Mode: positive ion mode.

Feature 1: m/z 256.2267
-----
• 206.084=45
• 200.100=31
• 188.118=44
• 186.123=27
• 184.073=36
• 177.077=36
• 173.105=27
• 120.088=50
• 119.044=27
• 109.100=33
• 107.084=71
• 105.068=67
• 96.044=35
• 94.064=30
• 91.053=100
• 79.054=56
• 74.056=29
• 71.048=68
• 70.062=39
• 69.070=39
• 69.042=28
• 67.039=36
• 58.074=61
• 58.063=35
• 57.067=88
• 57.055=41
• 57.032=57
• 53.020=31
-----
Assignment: By mass alone: 69.070 C5H9+, 57.032 C3H5O+. Retention 86 s.

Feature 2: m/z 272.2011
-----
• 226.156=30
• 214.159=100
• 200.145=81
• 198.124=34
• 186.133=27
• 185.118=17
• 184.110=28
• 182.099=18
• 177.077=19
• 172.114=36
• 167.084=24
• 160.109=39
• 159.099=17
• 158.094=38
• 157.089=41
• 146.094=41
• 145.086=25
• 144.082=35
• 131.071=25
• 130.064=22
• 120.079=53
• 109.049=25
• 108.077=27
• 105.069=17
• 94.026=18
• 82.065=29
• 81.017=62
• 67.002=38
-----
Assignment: Tentative composition C18H26NO+. This scan alone may not settle the call. Some main peaks are unassigned, so the spectrum may be mixed. Retention 89 s.

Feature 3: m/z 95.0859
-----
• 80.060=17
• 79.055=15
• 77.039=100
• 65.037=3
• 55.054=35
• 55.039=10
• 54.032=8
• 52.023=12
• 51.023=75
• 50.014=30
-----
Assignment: By mass alone: 79.055 C6H7+, 55.054 C4H7+, 51.023 C4H3+. Retention 91 s.

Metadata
Organism listed for the study: Marine sponges, algae and tunicates
Study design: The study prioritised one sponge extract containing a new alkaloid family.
Sample: extract: n-BuOH partition of EtOH extract; method: UPLC-QTOF MS/MS, Agilent 6545; material: marine sponge n-BuOH extract
Title: Marine Specimens Lab
